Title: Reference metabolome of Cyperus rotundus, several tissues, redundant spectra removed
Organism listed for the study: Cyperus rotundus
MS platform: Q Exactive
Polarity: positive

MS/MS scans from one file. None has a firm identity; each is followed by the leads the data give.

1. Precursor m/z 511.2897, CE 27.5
{"mz_array": [61.029, 67.055, 69.071, 79.055, 81.070, 85.029, 91.055, 93.070, 95.086, 105.070, 119.086, 133.101, 275.200, 349.237], "intensity_array": [0.30, 0.42, 0.26, 0.37, 0.70, 0.33, 0.52, 0.34, 0.30, 0.71, 0.34, 0.46, 1.00, 0.35], "ion": ["C2H5O2+", "C5H7+", "C5H9+", "C6H7+", "C6H9+", "C4H5O2+", "C7H7+", "C7H9+", "C7H11+", "C8H9+", "C9H11+", "C10H13+", "C18H27O2+", "C21H33O4+ loss of C6H10O5"]}
What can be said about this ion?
Tentative composition C27H43O9+. (p = 0.81)

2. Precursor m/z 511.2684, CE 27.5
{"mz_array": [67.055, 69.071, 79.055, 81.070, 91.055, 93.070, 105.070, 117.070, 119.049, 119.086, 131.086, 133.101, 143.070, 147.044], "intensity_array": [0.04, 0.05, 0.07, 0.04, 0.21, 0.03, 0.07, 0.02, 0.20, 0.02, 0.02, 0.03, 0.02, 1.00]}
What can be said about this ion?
Formula candidates: C30H39O7+ 0.75. Assuming C30H39O7+: assigned ions: 147.044 C9H7O2+, 119.049 C8H7O+, 105.070 C8H9+, 91.055 C7H7+, 79.055 C6H7+, 69.071 C5H9+, 67.055 C5H7+.

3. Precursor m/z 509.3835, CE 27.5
{"mz_array": [57.071, 67.055, 69.071, 71.086, 81.070, 91.055, 95.086, 105.070, 107.086, 109.101, 133.101, 151.112, 253.143, 509.384], "intensity_array": [0.47, 0.59, 0.19, 0.38, 0.63, 0.31, 0.32, 0.40, 0.39, 0.82, 0.89, 0.62, 0.61, 1.00], "ion": ["C4H9+", "C5H7+", "C5H9+", "C5H11+", "C6H9+", "C7H7+", "C7H11+", "C8H9+", "C8H11+", "C8H13+", "C10H13+", "C10H15O+", "C14H21O4+", "precursor"]}
Identity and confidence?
Ion C30H53O6+, likely [M+H]+ of C30H52O6; structure open. (p = 0.81)
